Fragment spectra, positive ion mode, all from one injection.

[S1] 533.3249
Mid-size peaks, 5-20%: m/z 161.1327 [C12H17+]	163.1128 [C11H15O+]	185.1296 [C9H17N2O2+]	187.1465 [C14H19+]	213.1667 [C13H25S+]	225.1613 [C12H21N2O2+]	319.2406	338.2610	398.3056 [C23H44NO2S+ loss of C3H5NO5]
Big peaks, >20%: m/z 126.0212 [C2H8NO3S+]	159.1168 [C12H15+]	173.1328 [C13H17+]	208.0640 [C7H14NO4S+]	337.2527	355.2635	462.2710	463.2694 [C23H43O7S+ loss of C3H6N2]	480.2777 [C26H42NO5S+ loss of 2 H2O + NH3]
-> Likely taurohyocholic acid, CC(CCC(=O)NCCS(=O)(=O)O)C1CCC2C3C(O)C(O)C4CC(O)CCC4(C)C3CCC12C or a close isomer (C26H45NO7S, [M+NH4]+). Class: Steroids and steroid derivatives. Retention time: 253 s.
Ranked candidates for C26H45NO7S [M+NH4]+: taurohyocholic acid, CC(CCC(=O)NCCS(=O)(=O)O)C1CCC2C3C(O)C(O)C4CC(O)CCC4(C)C3CCC12C: 40%; CC(CCC(=O)NCCS(=O)(=O)O)C1CCC2C3(O)CCC4CC(O)CCC4(C)C3CC(O)C12C: 14%; CC(CCC(=O)NCCS(=O)(=O)O)C1CCC2C3CCC4CCC(O)C(O)(O)C4(C)C3CCC12C: 3%; none of these: 43%

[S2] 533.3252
Mid-size peaks, 5-20%: m/z 159.1178 [C12H15+]	161.1300	185.1324 [C14H17+]	227.1407	307.2437	319.2441	353.2485	355.2606	460.2514 [C23H40O7S+•]
Big peaks, >20%: m/z 126.0226 [C2H8NO3S+]	199.1491 [C15H19+]	208.0645 [C7H14NO4S+]	213.1633 [C16H21+]	335.2352	337.2514	462.2632	478.2578	480.2794 [C26H42NO5S+ loss of 2 H2O + NH3]
-> Likely taurohyocholic acid, CC(CCC(=O)NCCS(=O)(=O)O)C1CCC2C3C(O)C(O)C4CC(O)CCC4(C)C3CCC12C or a close isomer (C26H45NO7S, [M+NH4]+). Class: Steroids and steroid derivatives. Retention time: 260 s.
Ranked candidates for C26H45NO7S [M+NH4]+: taurohyocholic acid, CC(CCC(=O)NCCS(=O)(=O)O)C1CCC2C3C(O)C(O)C4CC(O)CCC4(C)C3CCC12C: 40%; CC(CCC(=O)NCCS(=O)(=O)O)C1CCC2C3(O)CCC4CC(O)CCC4(C)C3CC(O)C12C: 14%; CC(CCC(=O)NCCS(=O)(=O)O)C1CCC2(O)C3C(O)CC4CC(O)CCC4(C)C3CCC12C: 6%; Taurocholic acid, CC(CCC(=O)NCCS(=O)(=O)O)C1CCC2C3C(O)CC4CC(O)CCC4(C)C3CC(O)C12C: 4%; CC(CCC(=O)NCCS(=O)(=O)O)C1CCC2C3C(O)CC4CC(O)CCC4(C)C3(O)CCC12C: 3%; none of these: 33%

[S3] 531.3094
Mid-size peaks, 5-20%: m/z 137.0968 [C9H13O+]	213.1602 [C11H21N2O2+]	302.1402 [C14H24NO4S+]	307.2412	355.2638	480.2739	497.2857
Big peaks, >20%: m/z 126.0214 [C2H8NO3S+]	208.0630 [C7H14NO4S+]	335.2360	337.2503	353.2482	354.2504	371.2577 [C24H35O3+ loss of C2H12N2O4S]	460.2518 [C26H38NO4S+ loss of H9NO3]	462.2637	478.2624 [C26H40NO5S+ loss of 2 H2O + NH3]	496.2717 [C26H42NO6S+ loss of H2O + NH3]
-> Ion formula probably C26H47N2O7S+. Class: Steroids and steroid derivatives. Retention time: 262 s.
Ranked candidates for C26H43NO7S [M+NH4]+: CC(CCC(=O)NCCS(=O)(=O)O)C1CCC2C3C(=O)C(O)C4CC(O)CCC4(C)C3CCC12C (in silico): 14%; none of these: 86%

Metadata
Source: Mus musculus
Acquired on: maXis
Study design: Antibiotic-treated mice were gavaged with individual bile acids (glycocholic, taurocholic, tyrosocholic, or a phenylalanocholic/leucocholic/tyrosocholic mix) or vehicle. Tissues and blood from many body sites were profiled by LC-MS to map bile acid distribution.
Material: blood
Health: healthy
Treatment: gavage of Glycocholic acid
Extract: methanol-water (7:3)
Background: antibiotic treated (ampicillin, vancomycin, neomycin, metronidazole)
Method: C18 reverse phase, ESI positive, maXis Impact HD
Dataset: Antibiotic Mice All Tissue
